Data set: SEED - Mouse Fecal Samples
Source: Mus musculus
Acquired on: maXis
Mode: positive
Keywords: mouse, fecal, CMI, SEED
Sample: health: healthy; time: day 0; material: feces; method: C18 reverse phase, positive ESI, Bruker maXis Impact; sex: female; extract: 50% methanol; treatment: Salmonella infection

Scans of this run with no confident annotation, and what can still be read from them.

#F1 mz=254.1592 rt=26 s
98.0583:9[C5H8NO+] 103.0520:7[C8H7+] 110.0703:6[C5H8N3+] 120.0795:30[C8H10N+] 125.0693:20[C6H9N2O+] 136.0741:10[C8H10NO+] 137.0437:19[C5H5N4O+] 167.1156:28[C9H15N2O+ loss of C2H5N3O] 190.0596:29 195.1110:100[C10H15N2O2+ loss of CH5N3] 196.1159:11 197.1248:10 236.0664:10 254.1596:7[precursor]
ID: [M+H]+ of C11H19N5O2; a weak lead is Verpacamide A, NC(N)=NCCCC1NC(=O)C2CCCN2C1=O or something close to it. Likely class: Carboxylic acids and derivatives.
Possible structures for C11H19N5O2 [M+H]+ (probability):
Verpacamide A, NC(N)=NCCCC1NC(=O)C2CCCN2C1=O, p=0.51
other, p=0.49

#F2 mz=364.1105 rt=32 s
86.0956:32[C5H12N+] 110.0693:36 120.0623:13 138.0511:63 151.0368:24 154.0827:15[C6H13NNaO2+] 184.0973:15 188.0903:17[C8H14NO4+] 201.1221:66 235.0658:12[C9H12N2NaO4+] 249.0464:45 267.0580:66 281.1526:15 364.1094:100[precursor]
ID: Ion C14H19N3NaO7+, likely [M+Na]+ of C14H19N3O7; structure open. This ion alone may not settle the call.

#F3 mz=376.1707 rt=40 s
84.0416:11 86.0950:42[C5H12N+] 102.0525:7[C4H8NO2+] 130.0493:13[C5H8NO3+] 148.0585:31[C5H10NO4+] 155.1171:21[C8H15N2O+] 165.0535:9[C9H9O3+] 170.0793:11[C8H12NO3+] 183.1102:14[C9H15N2O2+] 184.0946:9[C9H14NO3+] 201.1218:100[C9H17N2O3+] 202.1215:10[C13H16NO+] 216.1233:17 229.1140:8[C10H17N2O4+]
ID: [M+H]+ of C15H25N3O8; a weak lead is Asp-Leu-Glu, CC(C)CC(NC(=O)C(N)CC(=O)O)C(=O)NC(CCC(=O)O)C(=O)O or something close to it.
Possible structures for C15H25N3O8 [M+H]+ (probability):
Asp-Ile-Glu, CCC(C)C(NC(=O)C(N)CC(=O)O)C(=O)NC(CCC(=O)O)C(=O)O, p=0.11
Asp-Leu-Glu, CC(C)CC(NC(=O)C(N)CC(=O)O)C(=O)NC(CCC(=O)O)C(=O)O, p=0.09
CC(C)CC(NC(=O)CC(N)C(=O)O)C(=O)NC(CCC(=O)O)C(=O)O (in silico), p=0.04
other, p=0.76

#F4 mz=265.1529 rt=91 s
85.0837:5 103.0511:11 110.0700:11 120.0789:100[C8H10N+] 121.0811:15
ID: [M+H]+ of C14H20N2O3; a weak lead is Phenylalanylvaline, CC(C)C(NC(=O)C(N)Cc1ccccc1)C(=O)O or something close to it. Likely class: Carboxylic acids and derivatives.
Possible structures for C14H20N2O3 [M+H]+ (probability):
Phenylalanylvaline, CC(C)C(NC(=O)C(N)Cc1ccccc1)C(=O)O, p=0.39
other, p=0.61

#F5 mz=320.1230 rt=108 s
130.0634:19[C9H8N+] 132.0814:6 143.0420:7 144.0804:18[C10H10N+] 146.0586:41[C9H8NO+] 147.0621:7 158.0835:9 159.0897:38[C10H11N2+] 169.0735:8[C11H9N2+] 170.0576:18[C11H8NO+] 188.0693:100[C11H10NO2+] 189.0743:7 205.0942:12[C11H13N2O2+] 274.1152:9[C14H16N3O3+ loss of CH2O2]
ID: [M+H]+ of C15H17N3O5; a weak lead is aspartyltryptophan, NC(CC(=O)O)C(=O)NC(Cc1c[nH]c2ccccc12)C(=O)O or something close to it. Likely class: Carboxylic acids and derivatives.
Possible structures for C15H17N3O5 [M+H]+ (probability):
aspartyltryptophan, NC(CC(=O)O)C(=O)NC(Cc1c[nH]c2ccccc12)C(=O)O, p=0.61
NC(CC(=O)NC(Cc1c[nH]c2ccccc12)C(=O)O)C(=O)O, p=0.04
other, p=0.35

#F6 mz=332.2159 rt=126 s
72.0807:8[C4H10N+] 86.0926:6 96.0806:6[C6H10N+] 101.0683:20[C4H9N2O+] 110.0693:6[C5H8N3+] 110.0937:12[C7H12N+] 128.1067:42[C7H14NO+] 129.1019:10[C6H13N2O+] 132.0989:6 155.1169:6[C8H15N2O+] 167.0692:14[C9H11O3+] 173.1274:100[C8H17N2O2+] 201.1230:7[C9H17N2O3+] 274.9839:7
ID: Ion C15H30N3O5+, likely [M+H]+ of C15H29N3O5; structure open.
Possible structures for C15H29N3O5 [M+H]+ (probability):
Thr-Val-Ile, CCC(C)C(NC(=O)C(NC(=O)C(N)C(C)O)C(C)C)C(=O)O, p=0.19
Thr-Val-Leu, CC(C)CC(NC(=O)C(NC(=O)C(N)C(C)O)C(C)C)C(=O)O, p=0.17
other, p=0.64

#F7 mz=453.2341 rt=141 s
120.0769:4 177.1014:8[C10H13N2O+] 203.1036:7 240.1338:4 282.1424:8[C13H20N3O4+] 304.2021:13[C17H26N3O2+] 348.1897:25[C18H26N3O4+] 349.1972:10 365.2210:6 409.2453:8[C20H33N4O5+ loss of CO2] 411.2196:17[C19H31N4O6+ loss of C2H2O] 412.2263:5 435.2208:5[C21H31N4O6+ loss of H2O] 453.2329:100[precursor]
ID: Best ion formula, uncertain: C21H33N4O7+. This scan alone may not settle the call.

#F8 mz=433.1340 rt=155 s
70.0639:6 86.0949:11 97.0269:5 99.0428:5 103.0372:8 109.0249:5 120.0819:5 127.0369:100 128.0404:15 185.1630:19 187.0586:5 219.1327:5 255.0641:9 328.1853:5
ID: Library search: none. Formula: undetermined. Fragments with one fitting formula: 103.0372 C4H7O3+, 86.0949 C5H12N+, 70.0639 C4H8N+.

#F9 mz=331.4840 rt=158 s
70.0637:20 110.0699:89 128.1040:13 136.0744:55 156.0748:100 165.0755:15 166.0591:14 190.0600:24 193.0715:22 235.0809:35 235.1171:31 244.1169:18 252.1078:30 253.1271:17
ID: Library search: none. Formula: undetermined. Fragments with one fitting formula: 70.0637 C4H8N+.

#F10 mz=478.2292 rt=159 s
70.0640:10[C4H8N+] 110.0706:3 116.0706:6[C5H10NO2+] 120.0793:39[C8H10N+] 121.0785:4 136.0775:4 181.0476:7 187.1060:100[C8H15N2O3+] 188.1103:7 201.1210:5[C9H17N2O3+] 362.1859:4[C15H28N3O7+] 475.1770:6 475.2449:4 478.2254:4[precursor]
ID: Ion C22H32N5O7+, likely [M+H]+ of C22H31N5O7; structure open. Likely class: Polypeptides.
Possible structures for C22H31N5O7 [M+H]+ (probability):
CC(NC(=O)C1CCCN1C(=O)C(Cc1ccccc1)NC(=O)C(CO)NC(=O)CN)C(=O)O (in silico), p=0.10
other, p=0.90

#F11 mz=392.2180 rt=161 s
70.0644:27[C4H8N+] 84.0794:10[C5H10N+] 86.0951:17[C5H12N+] 110.0688:19[C5H8N3+] 120.0802:9[C8H10N+] 128.0705:11[C6H10NO2+] 136.0738:11[C8H10NO+] 156.0760:7[C6H10N3O2+] 182.0756:10[C4H12N3O5+] 183.1477:9[C10H19N2O+] 239.0423:7 243.1046:7 279.1319:100[C14H19N2O4+] 280.1366:14
ID: [M+H]+ of C20H29N3O5; a weak lead is Ile-Pro-Tyr, CCC(C)C(N)C(=O)N1CCCC1C(=O)NC(Cc1ccc(O)cc1)C(=O)O or something close to it.
Possible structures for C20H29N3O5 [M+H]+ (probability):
Ile-Pro-Tyr, CCC(C)C(N)C(=O)N1CCCC1C(=O)NC(Cc1ccc(O)cc1)C(=O)O, p=0.10
Leu-Pro-Tyr, CC(C)CC(N)C(=O)N1CCCC1C(=O)NC(Cc1ccc(O)cc1)C(=O)O, p=0.04
other, p=0.86

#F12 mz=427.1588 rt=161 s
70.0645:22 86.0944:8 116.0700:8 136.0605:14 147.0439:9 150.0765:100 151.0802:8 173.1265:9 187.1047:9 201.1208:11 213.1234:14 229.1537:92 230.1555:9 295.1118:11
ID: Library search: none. Formula: undetermined. Precursor loses C5H8O4 to 295.1118. Fragments with one fitting formula: 116.0700 C5H10NO2+, 86.0944 C5H12N+, 70.0645 C4H8N+.

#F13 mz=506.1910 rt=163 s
102.0534:38[C4H8NO2+] 104.0527:31 136.0748:33[C8H10NO+] 171.0754:36[C7H11N2O3+] 181.0591:31[C8H9N2O3+] 199.0685:43[C8H11N2O4+] 216.0979:79 226.0820:31 244.0916:100[C9H14N3O5+] 254.1149:47[C16H16NO2+] 263.1395:37 269.1260:67[C16H17N2O2+] 286.1407:32[C17H20NO3+] 315.1318:83
ID: Ion C27H28N3O7+, likely [M+H]+ of C27H27N3O7; structure open. Likely class: Carboxylic acids and derivatives. This scan alone may not settle the call.
Possible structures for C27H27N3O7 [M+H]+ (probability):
NC1Cc2ccc(O)c(c2)Oc2ccc(cc2)CC(C(=O)O)NC(=O)C(Cc2ccc(O)cc2)NC1=O (in silico), p=0.13
other, p=0.87

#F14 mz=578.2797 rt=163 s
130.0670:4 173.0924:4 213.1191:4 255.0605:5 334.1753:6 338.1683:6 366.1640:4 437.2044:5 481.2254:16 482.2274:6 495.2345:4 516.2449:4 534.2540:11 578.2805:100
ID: Ion C25H41N5NaO9+, likely [M+Na]+ of C25H41N5O9; structure open. This scan alone may not settle the call.

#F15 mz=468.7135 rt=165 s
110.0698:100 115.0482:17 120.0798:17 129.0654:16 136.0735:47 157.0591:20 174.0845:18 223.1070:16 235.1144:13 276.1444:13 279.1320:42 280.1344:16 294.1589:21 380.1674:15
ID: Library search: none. Formula: undetermined.

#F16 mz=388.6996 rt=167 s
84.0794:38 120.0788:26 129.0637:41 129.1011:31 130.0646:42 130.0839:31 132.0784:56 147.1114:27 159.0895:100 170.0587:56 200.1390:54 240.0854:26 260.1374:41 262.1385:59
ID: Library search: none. Formula: undetermined. Fragments with one fitting formula: 130.0646 C9H8N+, 84.0794 C5H10N+.

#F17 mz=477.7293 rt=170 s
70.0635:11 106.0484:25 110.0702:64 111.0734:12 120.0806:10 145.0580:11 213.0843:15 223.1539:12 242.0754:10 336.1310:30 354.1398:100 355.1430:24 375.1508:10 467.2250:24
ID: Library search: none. Formula: undetermined. Fragments with one fitting formula: 145.0580 C5H9N2O3+, 106.0484 C3H8NO3+, 70.0635 C4H8N+.

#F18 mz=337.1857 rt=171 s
114.0979:4 119.0471:10[C8H7O+] 145.0270:4 147.0423:22[C9H7O2+] 175.0367:56[C10H7O3+] 176.0452:4 177.0552:5 207.0631:100[C11H11O4+] 208.0668:8 209.0692:3 234.1453:11 278.1395:4 320.1629:5 337.1879:10[precursor]
ID: [M+H]+ of C16H24N4O4; best candidate, uncertain: Sinapoylagmatine, COc1cc(C=CC(=O)NCCCCN=C(N)N)cc(OC)c1O. Likely class: Cinnamic acids and derivatives.
Possible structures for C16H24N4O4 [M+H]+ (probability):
Sinapoylagmatine, COc1cc(C=CC(=O)NCCCCN=C(N)N)cc(OC)c1O, p=0.64
other, p=0.36

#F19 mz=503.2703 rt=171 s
86.0958:44[C5H12N+] 102.0545:11[C4H8NO2+] 132.0999:28[C6H14NO2+] 177.0556:8 195.0783:9[C14H11O+] 197.1269:37[C10H17N2O2+] 198.1326:8 213.0835:8[C9H13N2O4+] 215.1365:53[C10H19N2O3+] 231.0961:20[C9H15N2O5+] 241.0800:9[C10H13N2O5+] 243.1326:100[C11H19N2O4+] 244.1375:14 372.1694:10[C16H26N3O7+]
ID: [M+H]+ of C22H38N4O9; a weak lead is CC(C)CC(N)C(=O)NC(CCC(=O)O)C(=O)NC(CCC(=O)O)C(=O)NC(CC(C)C)C(=O)O or something close to it. Likely class: Polypeptides.
Possible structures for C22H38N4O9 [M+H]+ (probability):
CC(C)CC(N)C(=O)NC(CCC(=O)O)C(=O)NC(CCC(=O)O)C(=O)NC(CC(C)C)C(=O)O, p=0.34
other, p=0.66

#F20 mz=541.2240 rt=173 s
116.0680:10 123.0525:12[C6H7N2O+] 126.0525:12 147.0433:11[C9H7O2+] 195.1122:8 208.1409:7[C11H18N3O+] 213.1220:87 236.1390:10 284.1257:11 310.1757:78 311.1722:9 460.1581:8 539.3229:11 541.2254:100[precursor]
ID: Ion C22H38KN4O9+, likely [M+K]+ of C22H38N4O9; structure open. This ion alone may not settle the call.

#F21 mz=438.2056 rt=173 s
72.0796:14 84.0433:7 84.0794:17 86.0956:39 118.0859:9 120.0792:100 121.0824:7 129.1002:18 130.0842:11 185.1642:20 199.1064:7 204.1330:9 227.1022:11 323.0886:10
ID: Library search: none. Ranked ion formulas (unconfirmed): C21H32N3O5S+ 0.11. Fragments with one fitting formula: 118.0859 C5H12NO2+, 86.0956 C5H12N+, 84.0794 C5H10N+, 72.0796 C4H10N+.

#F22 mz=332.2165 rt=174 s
69.0689:5[C5H9+] 84.0806:6[C5H10N+] 86.0947:30[C5H12N+] 102.0547:4[C4H8NO2+] 110.0692:7[C5H8N3+] 128.1065:16[C7H14NO+] 130.0872:4 166.0602:5[C7H8N3O2+] 171.0822:6 173.1268:100[C8H17N2O2+] 187.1176:5 193.1227:4[C12H17O2+] 215.1309:7 223.0240:12
ID: [M+H]+ of C15H29N3O5; a weak lead is Ser-Ile-Leu, CCC(C)C(NC(=O)C(N)CO)C(=O)NC(CC(C)C)C(=O)O or something close to it. Likely class: Carboxylic acids and derivatives.
Possible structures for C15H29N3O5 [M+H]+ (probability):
Ser-Ile-Ile, CCC(C)C(NC(=O)C(NC(=O)C(N)CO)C(C)CC)C(=O)O, p=0.16
Ser-Ile-Leu, CCC(C)C(NC(=O)C(N)CO)C(=O)NC(CC(C)C)C(=O)O, p=0.10
Ser-Leu-Leu, CC(C)CC(NC(=O)C(CC(C)C)NC(=O)C(N)CO)C(=O)O, p=0.04
Ser-Leu-Ile, CCC(C)C(NC(=O)C(CC(C)C)NC(=O)C(N)CO)C(=O)O, p=0.04
other, p=0.66

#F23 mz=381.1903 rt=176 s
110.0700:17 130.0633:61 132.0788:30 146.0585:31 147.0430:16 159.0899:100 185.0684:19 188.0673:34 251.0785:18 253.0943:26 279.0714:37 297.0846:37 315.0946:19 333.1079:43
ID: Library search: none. Ranked ion formulas (unconfirmed): C21H25N4O3+ 0.17.

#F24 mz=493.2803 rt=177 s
119.0465:8 120.0557:7 155.1167:25[C8H15N2O+] 212.1749:6[C11H22N3O+] 214.1884:6[C11H24N3O+] 229.2005:24[C11H25N4O+] 251.0689:20[C16H11O3+] 265.0844:82[C17H13O3+] 266.0873:13 322.1423:6[C20H20NO3+] 419.1938:6[C25H27N2O4+ loss of C3H10N2] 464.2523:12[C27H34N3O4+ loss of CH3N] 476.2545:6[C28H34N3O4+ loss of NH3] 493.2798:100[precursor]
ID: [M+H]+ of C28H36N4O4; a weak lead is O=C1C2c3cc(ccc3OC2c2ccc(O)cc2)C2CC(O)=NCCCN1CCCCNCCCN2 or something close to it. Likely class: 2-arylbenzofuran flavonoids.
Possible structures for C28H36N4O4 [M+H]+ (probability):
O=C1C2c3cc(ccc3OC2c2ccc(O)cc2)C2CC(O)=NCCCN1CCCCNCCCN2, p=0.35
O=C1CC2NCCCNCCCCN(CCCN1)C(=O)C=Cc1ccc(O)c(c1)Oc1ccc2cc1, p=0.12
O=C1CC2NCCCNCCCCN(CCCN1)C(=O)C1c3c(cccc32)OC1c1ccc(O)cc1, p=0.11
O=C1CC2NCCCCNCCCN(CCCN1)C(=O)C1c3cc2ccc3OC1c1ccc(O)cc1, p=0.06
other, p=0.36

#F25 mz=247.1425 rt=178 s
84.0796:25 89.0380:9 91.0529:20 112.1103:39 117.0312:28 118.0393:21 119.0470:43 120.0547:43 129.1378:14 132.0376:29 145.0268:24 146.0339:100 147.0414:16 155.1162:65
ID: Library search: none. Ranked ion formulas (unconfirmed): C14H19N2O2+ 0.49. Fragments with one fitting formula: 129.1378 C7H17N2+, 112.1103 C7H14N+, 84.0796 C5H10N+.

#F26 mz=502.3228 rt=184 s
72.0797:17[C4H10N+] 86.0947:37[C5H12N+] 143.1163:93[C7H15N2O+] 144.1199:9 171.1114:100[C8H15N2O2+] 172.1151:9 185.1635:37[C10H21N2O+] 186.1652:6 213.1571:11[C11H21N2O2+] 215.1362:11[C10H19N2O3+] 225.1574:14[C12H21N2O2+] 233.1465:16[C10H21N2O4+] 270.1796:62[C13H24N3O3+] 271.1834:14
ID: Ion C23H44N5O7+, likely [M+H]+ of C23H43N5O7; structure open.

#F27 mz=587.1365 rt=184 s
216.1231:10 437.0842:10 449.0797:12 461.0829:8 479.0934:22 497.1022:23 527.1123:19[C24H24NaO12+ loss of C2H4O2] 533.1041:9 551.1151:36 552.1149:11 569.1252:100[C26H26NaO13+ loss of H2O] 570.1280:25 571.1301:10 587.1364:89[precursor]
ID: Ion C26H28NaO14+, likely [M+Na]+ of C26H28O14; structure open. Likely class: Flavonoids.
Possible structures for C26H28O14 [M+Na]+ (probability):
Schaftoside, O=c1cc(-c2ccc(O)cc2)oc2c(C3OCC(O)C(O)C3O)c(O)c(C3OC(CO)C(O)C(O)C3O)c(O)c12, p=0.22
Isoschaftoside, O=c1cc(-c2ccc(O)cc2)oc2c(C3OC(CO)C(O)C(O)C3O)c(O)c(C3OCC(O)C(O)C3O)c(O)c12, p=0.14
Apigenin 6-C-glucoside 8-C-arabinoside, O=c1cc(-c2ccc(O)cc2)oc2c(C3OC(CO)C(O)C3O)c(O)c(C3OC(CO)C(O)C(O)C3O)c(O)c12, p=0.07
COc1ccc(-c2cc(=O)c3c(O)c(C4OCC(O)C(O)C4O)c(O)c(C4OCC(O)C(O)C4O)c3o2)cc1O, p=0.06
other, p=0.51

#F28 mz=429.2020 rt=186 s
86.0951:60[C5H12N+] 116.0687:34[C5H10NO2+] 143.1170:33[C7H15N2O+] 181.1302:48[C10H17N2O+] 197.1260:27[C10H17N2O2+] 199.1429:40[C10H19N2O2+] 199.1803:25[C11H23N2O+] 215.1377:47[C10H19N2O3+] 229.1517:32[C11H21N2O3+] 242.1487:27 246.0738:27[C13H12NO4+] 259.0954:100[C15H15O4+] 288.1201:31[C16H18NO4+] 312.2281:26
ID: Best ion formula, uncertain: C23H29N2O6+. This scan alone may not settle the call.

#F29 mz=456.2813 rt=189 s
86.0950:7[C5H12N+] 147.0423:37[C9H7O2+] 159.0920:6[C10H11N2+] 163.0373:26[C9H7O3+] 204.1003:21[C12H14NO2+] 212.1034:7 220.0929:15 259.0966:13 262.1781:18[C16H24NO2+] 275.1738:12[C16H23N2O2+] 280.1897:100[C16H26NO3+] 281.1933:18 292.2012:12[C16H26N3O2+] 308.1920:9
ID: Best ion formula, uncertain: C21H38N5O6+. This scan alone may not settle the call.
